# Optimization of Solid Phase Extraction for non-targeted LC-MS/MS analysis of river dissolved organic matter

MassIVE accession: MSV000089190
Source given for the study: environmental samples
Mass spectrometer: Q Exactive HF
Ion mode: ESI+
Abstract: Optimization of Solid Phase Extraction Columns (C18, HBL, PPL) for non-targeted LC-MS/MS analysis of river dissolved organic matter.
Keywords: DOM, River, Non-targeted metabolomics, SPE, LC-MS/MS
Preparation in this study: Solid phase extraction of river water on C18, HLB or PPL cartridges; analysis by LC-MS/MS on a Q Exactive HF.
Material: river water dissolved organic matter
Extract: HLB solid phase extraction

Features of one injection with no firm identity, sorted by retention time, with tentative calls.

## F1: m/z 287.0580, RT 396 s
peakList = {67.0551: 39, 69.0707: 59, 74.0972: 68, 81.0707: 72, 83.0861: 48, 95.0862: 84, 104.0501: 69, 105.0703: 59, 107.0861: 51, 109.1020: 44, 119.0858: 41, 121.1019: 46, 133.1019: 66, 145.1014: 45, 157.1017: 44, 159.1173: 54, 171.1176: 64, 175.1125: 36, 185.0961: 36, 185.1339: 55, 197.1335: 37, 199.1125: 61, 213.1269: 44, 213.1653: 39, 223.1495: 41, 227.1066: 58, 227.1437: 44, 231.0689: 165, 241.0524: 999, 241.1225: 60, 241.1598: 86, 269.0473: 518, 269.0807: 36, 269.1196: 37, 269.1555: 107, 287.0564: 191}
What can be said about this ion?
Composition C15H12ClN2O2+; not identified further. A better scan would help confirm this.
Peaks: 104.0501 = C7H6N+ (loss of C8H6ClNO2); 105.0703 = C8H9+ (loss of C7H3ClN2O2); 231.0689 = C13H12ClN2+ (loss of C2O2); 241.0524 = C14H10ClN2+ (loss of CH2O2); 269.0473 = C15H10ClN2O+ (loss of H2O); 287.0564 = precursor

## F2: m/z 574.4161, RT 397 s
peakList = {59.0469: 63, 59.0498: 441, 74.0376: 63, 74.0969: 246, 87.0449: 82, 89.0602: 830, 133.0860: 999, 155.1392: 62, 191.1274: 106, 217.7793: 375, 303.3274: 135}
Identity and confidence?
Ion formula probably C27H60NO11+.
Peaks: 59.0498 = C3H7O+; 87.0449 = C4H7O2+; 89.0602 = C4H9O2+; 133.0860 = C6H13O3+; 191.1274 = C9H19O4+

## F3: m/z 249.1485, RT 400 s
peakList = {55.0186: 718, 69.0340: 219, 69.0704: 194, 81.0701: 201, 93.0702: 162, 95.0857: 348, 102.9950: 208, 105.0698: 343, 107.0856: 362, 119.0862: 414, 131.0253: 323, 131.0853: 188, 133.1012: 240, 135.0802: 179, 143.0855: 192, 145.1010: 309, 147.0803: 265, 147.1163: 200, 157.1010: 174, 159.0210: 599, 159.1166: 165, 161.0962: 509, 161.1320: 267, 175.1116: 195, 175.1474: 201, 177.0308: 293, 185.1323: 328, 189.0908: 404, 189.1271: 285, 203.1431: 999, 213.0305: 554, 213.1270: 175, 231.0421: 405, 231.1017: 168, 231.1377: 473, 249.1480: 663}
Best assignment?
C15H21O3+; most likely C15H20O3 as [M+H]+. No structure assigned.
Peaks: 55.0186 = C3H3O+ (loss of C12H18O2); 69.0340 = C4H5O+ (loss of C11H16O2); 69.0704 = C5H9+ (loss of C10H12O3); 81.0701 = C6H9+ (loss of C9H12O3); 93.0702 = C7H9+ (loss of C8H12O3); 95.0857 = C7H11+ (loss of C8H10O3); 105.0698 = C8H9+ (loss of C7H12O3); 107.0856 = C8H11+ (loss of C7H10O3); 119.0862 = C9H11+ (loss of C6H10O3); 131.0853 = C10H11+ (loss of C5H10O3); 133.1012 = C10H13+ (loss of C5H8O3); 135.0802 = C9H11O+ (loss of C6H10O2); 143.0855 = C11H11+ (loss of C4H10O3); 145.1010 = C11H13+ (loss of C4H8O3); 147.0803 = C10H11O+ (loss of C5H10O2); 147.1163 = C11H15+ (loss of C4H6O3); 157.1010 = C12H13+ (loss of C3H8O3); 159.1166 = C12H15+ (loss of C3H6O3); 161.0962 = C11H13O+ (loss of C4H8O2); 161.1320 = C12H17+ (loss of C3H4O3); 175.1116 = C12H15O+ (loss of C3H6O2); 185.1323 = C14H17+ (loss of CH2O2 + H2O); 189.0908 = C12H13O2+ (loss of C3H8O); 189.1271 = C13H17O+ (loss of C2H4O2); 203.1431 = C14H19O+ (loss of CH2O2); 213.1270 = C15H17O+ (loss of 2 H2O); 231.1377 = C15H19O2+ (loss of H2O); 249.1480 = precursor

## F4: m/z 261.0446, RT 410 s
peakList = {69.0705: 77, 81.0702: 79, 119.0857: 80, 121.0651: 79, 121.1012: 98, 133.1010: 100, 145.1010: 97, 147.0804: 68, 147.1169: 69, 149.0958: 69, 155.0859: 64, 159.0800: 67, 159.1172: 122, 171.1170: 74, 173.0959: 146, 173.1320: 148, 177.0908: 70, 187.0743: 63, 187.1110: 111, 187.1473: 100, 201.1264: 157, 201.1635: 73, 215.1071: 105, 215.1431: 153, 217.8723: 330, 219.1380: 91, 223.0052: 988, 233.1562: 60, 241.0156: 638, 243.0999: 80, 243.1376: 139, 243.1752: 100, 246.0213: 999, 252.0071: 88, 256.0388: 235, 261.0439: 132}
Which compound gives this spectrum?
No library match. No confident formula. Small ions: 121.1012 C9H13+, 121.0651 C8H9O+, 119.0857 C9H11+, 81.0702 C6H9+.

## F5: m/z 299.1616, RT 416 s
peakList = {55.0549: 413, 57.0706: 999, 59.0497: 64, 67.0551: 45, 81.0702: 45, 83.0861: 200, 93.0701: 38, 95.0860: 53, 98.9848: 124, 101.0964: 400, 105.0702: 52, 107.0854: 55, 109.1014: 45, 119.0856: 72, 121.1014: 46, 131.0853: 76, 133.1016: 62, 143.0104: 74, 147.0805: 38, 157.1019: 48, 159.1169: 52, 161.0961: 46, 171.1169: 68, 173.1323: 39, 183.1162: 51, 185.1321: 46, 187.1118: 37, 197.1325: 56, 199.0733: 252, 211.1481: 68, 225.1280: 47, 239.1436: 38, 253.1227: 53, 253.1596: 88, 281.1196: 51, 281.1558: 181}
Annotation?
[M+H]+ of C12H27O6P; probably Bis(2-butoxyethyl) hydrogen phosphate, CCCCOCCOP(=O)(O)OCCOCCCC or a near isomer. Class: Organic phosphoric acids and derivatives.
Peaks: 55.0549 = C4H7+; 57.0706 = C4H9+; 59.0497 = C3H7O+; 67.0551 = C5H7+; 81.0702 = C6H9+; 83.0861 = C6H11+; 95.0860 = C7H11+; 98.9848 = H4O4P+; 101.0964 = C6H13O+ (loss of C6H15O5P); 105.0702 = C8H9+ (loss of C4H19O6P); 107.0854 = C8H11+ (loss of C4H17O6P); 109.1014 = C8H13+ (loss of C4H15O6P); 119.0856 = C9H11+ (loss of C3H17O6P); 121.1014 = C9H13+ (loss of C3H15O6P); 131.0853 = C10H11+ (loss of C2H17O6P); 133.1016 = C10H13+ (loss of C2H15O6P); 143.0104 = C2H8O5P+ (loss of C10H20O); 157.1019 = C12H13+ (loss of H15O6P); 159.1169 = C12H15+ (loss of H13O6P); 161.0961 = C11H13O+ (loss of CH15O5P); 199.0733 = C6H16O5P+ (loss of C6H12O)
Chance of each structure for C12H27O6P [M+H]+: Bis(2-butoxyethyl) hydrogen phosphate, CCCCOCCOP(=O)(O)OCCOCCCC, p=0.30; bis[2-(2-methylpropoxy)ethyl] hydrogen phosphate, CC(C)COCCOP(=O)(O)OCCOCC(C)C, p=0.04; other, p=0.66

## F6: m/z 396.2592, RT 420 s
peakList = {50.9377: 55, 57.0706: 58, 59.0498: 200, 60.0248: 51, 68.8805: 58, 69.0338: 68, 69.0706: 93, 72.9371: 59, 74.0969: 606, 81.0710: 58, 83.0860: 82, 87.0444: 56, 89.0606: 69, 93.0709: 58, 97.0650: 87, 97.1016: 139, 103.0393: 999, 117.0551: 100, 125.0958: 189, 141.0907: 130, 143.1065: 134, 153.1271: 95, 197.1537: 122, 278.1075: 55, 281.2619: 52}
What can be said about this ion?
Ion formula probably C18H38NO8+.
Peaks: 57.0706 = C4H9+; 59.0498 = C3H7O+; 69.0338 = C4H5O+; 69.0706 = C5H9+; 74.0969 = C4H12N+; 81.0710 = C6H9+; 83.0860 = C6H11+; 87.0444 = C4H7O2+; 89.0606 = C4H9O2+; 93.0709 = C7H9+; 97.0650 = C6H9O+; 97.1016 = C7H13+; 103.0393 = C4H7O3+; 117.0551 = C5H9O3+; 125.0958 = C8H13O+; 141.0907 = C8H13O2+; 143.1065 = C8H15O2+; 153.1271 = C10H17O+; 197.1537 = C12H21O2+ (loss of C6H17NO6)
Chance of each structure: CC(C)(C)OC(=O)COCCOCCOCCOCC(=O)OC(C)(C)C as [M+NH4]+, p=0.12; CC(C)(C)OC(=O)COCCOCCOCCOCCOCCOCCN as [M+H]+, p=0.04; other, p=0.84

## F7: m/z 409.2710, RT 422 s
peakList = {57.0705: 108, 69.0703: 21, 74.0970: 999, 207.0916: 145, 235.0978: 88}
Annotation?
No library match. No confident formula. Small ions: 74.0970 C4H12N+.

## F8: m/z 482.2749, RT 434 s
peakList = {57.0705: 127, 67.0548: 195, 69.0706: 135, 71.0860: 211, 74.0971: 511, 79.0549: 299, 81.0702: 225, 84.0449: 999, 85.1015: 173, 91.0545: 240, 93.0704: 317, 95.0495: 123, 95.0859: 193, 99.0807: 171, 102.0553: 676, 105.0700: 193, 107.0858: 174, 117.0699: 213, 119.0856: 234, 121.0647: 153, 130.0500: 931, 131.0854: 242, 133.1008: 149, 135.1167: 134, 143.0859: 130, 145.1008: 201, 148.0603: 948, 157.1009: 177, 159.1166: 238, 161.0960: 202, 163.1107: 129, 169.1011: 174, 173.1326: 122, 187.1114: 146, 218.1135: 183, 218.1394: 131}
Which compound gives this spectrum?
C25H40NO8+; most likely C25H39NO8 as [M+H]+. No structure assigned.
Peaks: 57.0705 = C4H9+; 67.0548 = C5H7+; 69.0706 = C5H9+; 71.0860 = C5H11+; 74.0971 = C4H12N+; 79.0549 = C6H7+; 81.0702 = C6H9+; 84.0449 = C4H6NO+; 85.1015 = C6H13+; 91.0545 = C7H7+; 93.0704 = C7H9+; 95.0495 = C6H7O+; 95.0859 = C7H11+; 99.0807 = C6H11O+; 102.0553 = C4H8NO2+; 105.0700 = C8H9+; 107.0858 = C8H11+; 117.0699 = C9H9+; 119.0856 = C9H11+; 121.0647 = C8H9O+; 130.0500 = C5H8NO3+; 131.0854 = C10H11+; 133.1008 = C10H13+; 135.1167 = C10H15+; 143.0859 = C11H11+; 145.1008 = C11H13+; 148.0603 = C5H10NO4+; 157.1009 = C12H13+; 159.1166 = C12H15+; 161.0960 = C11H13O+; 169.1011 = C13H13+; 173.1326 = C13H17+; 187.1114 = C13H15O+; 218.1394 = C10H20NO4+

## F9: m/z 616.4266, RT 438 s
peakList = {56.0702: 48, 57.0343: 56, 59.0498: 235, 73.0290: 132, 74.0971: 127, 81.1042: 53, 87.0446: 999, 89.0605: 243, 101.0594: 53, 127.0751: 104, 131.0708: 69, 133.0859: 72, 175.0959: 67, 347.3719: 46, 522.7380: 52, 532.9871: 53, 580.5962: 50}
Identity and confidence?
C29H62NO12+; most likely C29H58O12 as [M+NH4]+. No structure assigned.
Peaks: 57.0343 = C3H5O+; 59.0498 = C3H7O+; 73.0290 = C3H5O2+; 87.0446 = C4H7O2+; 89.0605 = C4H9O2+; 101.0594 = C5H9O2+; 127.0751 = C7H11O2+; 131.0708 = C6H11O3+; 133.0859 = C6H13O3+; 175.0959 = C8H15O4+

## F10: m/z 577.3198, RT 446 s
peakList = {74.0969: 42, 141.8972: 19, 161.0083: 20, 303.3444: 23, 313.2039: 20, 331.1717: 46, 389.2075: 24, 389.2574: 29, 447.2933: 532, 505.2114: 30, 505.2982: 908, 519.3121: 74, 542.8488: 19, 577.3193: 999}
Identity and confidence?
C26H50NaO12+; most likely C26H50O12 as [M+Na]+. No structure assigned.
Peaks: 447.2933 = C21H44NaO8+ (loss of C5H6O4); 505.2982 = C23H46NaO10+ (loss of C3H4O2); 577.3193 = precursor
Chance of each structure for C26H50O12 [M+Na]+: CCCCCCC(=O)OCCOCCOCCOCCOCCOCCOCCOCCOCCC(=O)O, p=0.10; CCCCCCCC(=O)OCCOCCOCCOCCOCCOCCOCCOCCOCC(=O)O, p=0.03; other, p=0.87

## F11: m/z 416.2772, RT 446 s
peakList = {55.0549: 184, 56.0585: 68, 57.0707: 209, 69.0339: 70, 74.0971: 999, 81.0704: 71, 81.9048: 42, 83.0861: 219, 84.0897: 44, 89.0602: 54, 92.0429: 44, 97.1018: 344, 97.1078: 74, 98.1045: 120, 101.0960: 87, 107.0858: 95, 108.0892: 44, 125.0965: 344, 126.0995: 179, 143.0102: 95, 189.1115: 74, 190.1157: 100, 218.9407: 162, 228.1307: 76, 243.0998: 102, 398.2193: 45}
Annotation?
Composition C18H43NO7P+; not identified further. A better scan would help confirm this.
Peaks: 55.0549 = C4H7+; 57.0707 = C4H9+; 69.0339 = C4H5O+; 81.0704 = C6H9+; 83.0861 = C6H11+; 89.0602 = C4H9O2+; 97.1018 = C7H13+; 101.0960 = C6H13O+; 107.0858 = C8H11+; 125.0965 = C8H13O+; 143.0102 = C2H8O5P+; 189.1115 = C9H17O4+; 243.0998 = C8H20O6P+ (loss of C10H23NO)

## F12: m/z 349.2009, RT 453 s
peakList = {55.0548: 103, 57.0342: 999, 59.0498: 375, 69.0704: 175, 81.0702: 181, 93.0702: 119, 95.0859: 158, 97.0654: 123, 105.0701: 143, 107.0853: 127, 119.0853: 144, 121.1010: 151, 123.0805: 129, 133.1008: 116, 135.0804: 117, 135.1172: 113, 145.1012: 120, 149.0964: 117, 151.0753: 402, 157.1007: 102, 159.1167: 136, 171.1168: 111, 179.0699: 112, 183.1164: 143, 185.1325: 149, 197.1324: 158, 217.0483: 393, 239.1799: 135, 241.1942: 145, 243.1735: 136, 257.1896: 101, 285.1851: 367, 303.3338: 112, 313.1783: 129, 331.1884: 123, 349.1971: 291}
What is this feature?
C20H29O5+; most likely C20H28O5 as [M+H]+. No structure assigned.
Peaks: 55.0548 = C4H7+; 57.0342 = C3H5O+; 59.0498 = C3H7O+; 69.0704 = C5H9+; 81.0702 = C6H9+; 93.0702 = C7H9+; 95.0859 = C7H11+; 97.0654 = C6H9O+; 105.0701 = C8H9+; 107.0853 = C8H11+; 119.0853 = C9H11+; 121.1010 = C9H13+; 123.0805 = C8H11O+; 133.1008 = C10H13+; 135.0804 = C9H11O+; 135.1172 = C10H15+; 145.1012 = C11H13+; 149.0964 = C10H13O+; 151.0753 = C9H11O2+ (loss of C11H18O3); 157.1007 = C12H13+ (loss of C8H16O5); 159.1167 = C12H15+ (loss of C8H14O5); 171.1168 = C13H15+ (loss of C7H14O5); 179.0699 = C10H11O3+ (loss of C10H18O2); 183.1164 = C14H15+ (loss of C6H14O5); 185.1325 = C14H17+ (loss of C6H12O5); 197.1324 = C15H17+ (loss of C5H12O5); 239.1799 = C18H23+ (loss of C2H6O5); 257.1896 = C18H25O+ (loss of C2H4O4); 285.1851 = C19H25O2+ (loss of CH2O2 + H2O)

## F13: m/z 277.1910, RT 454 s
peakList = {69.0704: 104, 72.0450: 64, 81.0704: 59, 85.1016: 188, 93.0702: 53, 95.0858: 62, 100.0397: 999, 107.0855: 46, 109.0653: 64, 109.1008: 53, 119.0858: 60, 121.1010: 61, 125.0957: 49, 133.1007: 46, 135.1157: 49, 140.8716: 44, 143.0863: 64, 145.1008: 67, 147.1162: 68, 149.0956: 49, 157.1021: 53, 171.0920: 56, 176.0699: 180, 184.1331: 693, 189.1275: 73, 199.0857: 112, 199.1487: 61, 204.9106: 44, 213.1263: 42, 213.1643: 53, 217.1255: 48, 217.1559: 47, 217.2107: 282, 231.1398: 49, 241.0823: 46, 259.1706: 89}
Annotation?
C16H25N2O2+; most likely C16H24N2O2 as [M+H]+. No structure assigned.
Peaks: 69.0704 = C5H9+; 72.0450 = C3H6NO+; 81.0704 = C6H9+ (loss of C10H16N2O2); 85.1016 = C6H13+ (loss of C10H12N2O2); 93.0702 = C7H9+ (loss of C9H16N2O2); 95.0858 = C7H11+ (loss of C9H14N2O2); 100.0397 = C4H6NO2+ (loss of C12H19N); 107.0855 = C8H11+ (loss of C8H14N2O2); 109.0653 = C7H9O+ (loss of C9H16N2O); 109.1008 = C8H13+ (loss of C8H12N2O2); 119.0858 = C9H11+ (loss of C7H14N2O2); 121.1010 = C9H13+ (loss of C7H12N2O2); 125.0957 = C8H13O+ (loss of C8H12N2O); 133.1007 = C10H13+ (loss of C6H12N2O2); 143.0863 = C11H11+ (loss of C5H14N2O2); 145.1008 = C11H13+ (loss of C5H12N2O2); 147.1162 = C11H15+ (loss of C5H10N2O2); 149.0956 = C10H13O+ (loss of C6H12N2O); 157.1021 = C12H13+ (loss of C4H12N2O2); 176.0699 = C10H10NO2+ (loss of C6H15N); 184.1331 = C10H18NO2+ (loss of C6H7N); 189.1275 = C13H17O+ (loss of C3H8N2O); 199.1487 = C15H19+ (loss of CH6N2O2)
Chance of each structure for C16H24N2O2 [M+H]+: N-hexyl-N'-phenylbutanediamide, CCCCCCNC(=O)CCC(=O)Nc1ccccc1, p=0.31; other, p=0.69

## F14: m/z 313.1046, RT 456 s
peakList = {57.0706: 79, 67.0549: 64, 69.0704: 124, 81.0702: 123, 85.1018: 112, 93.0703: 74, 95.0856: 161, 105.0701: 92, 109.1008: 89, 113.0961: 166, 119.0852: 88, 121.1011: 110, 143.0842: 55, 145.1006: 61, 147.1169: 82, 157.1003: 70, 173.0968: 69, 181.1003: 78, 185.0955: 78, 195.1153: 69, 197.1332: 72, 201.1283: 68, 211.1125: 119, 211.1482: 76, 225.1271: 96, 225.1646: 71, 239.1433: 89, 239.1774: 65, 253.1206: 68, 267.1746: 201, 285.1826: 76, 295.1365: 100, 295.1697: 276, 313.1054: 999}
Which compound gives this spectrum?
C16H18NaO5+; most likely C16H18O5 as [M+Na]+. No structure assigned. This ion alone may not settle the call.
Peaks: 57.0706 = C4H9+; 67.0549 = C5H7+; 69.0704 = C5H9+; 81.0702 = C6H9+; 85.1018 = C6H13+; 93.0703 = C7H9+; 95.0856 = C7H11+; 105.0701 = C8H9+; 109.1008 = C8H13+; 113.0961 = C7H13O+; 119.0852 = C9H11+ (loss of C7H7NaO5); 121.1011 = C9H13+ (loss of C7H5NaO5); 145.1006 = C11H13+ (loss of C5H5NaO5); 147.1169 = C11H15+ (loss of C5H3NaO5); 173.0968 = C12H13O+ (loss of C4H5NaO4); 185.0955 = C13H13O+ (loss of C3H5NaO4); 201.1283 = C14H17O+ (loss of C2HNaO4); 211.1125 = C15H15O+ (loss of CH3NaO4); 313.1054 = precursor

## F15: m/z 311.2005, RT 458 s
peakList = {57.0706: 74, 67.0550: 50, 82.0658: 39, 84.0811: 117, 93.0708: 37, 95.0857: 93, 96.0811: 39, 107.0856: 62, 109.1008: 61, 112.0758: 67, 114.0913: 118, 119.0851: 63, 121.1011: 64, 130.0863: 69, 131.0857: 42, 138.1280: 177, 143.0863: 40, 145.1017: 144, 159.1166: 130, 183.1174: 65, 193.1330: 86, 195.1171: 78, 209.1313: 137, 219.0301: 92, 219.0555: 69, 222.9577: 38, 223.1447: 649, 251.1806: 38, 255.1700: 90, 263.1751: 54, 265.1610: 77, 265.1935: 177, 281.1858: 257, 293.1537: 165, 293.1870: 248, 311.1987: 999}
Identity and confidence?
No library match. No confident formula. Small ions: 145.1017 C11H13+, 138.1280 C9H16N+, 131.0857 C10H11+, 121.1011 C9H13+, 107.0856 C8H11+, 96.0811 C6H10N+, 95.0857 C7H11+, 84.0811 C5H10N+. Commonly read as 84.0811 (lysine or pipecolate immonium), though other structures fit.
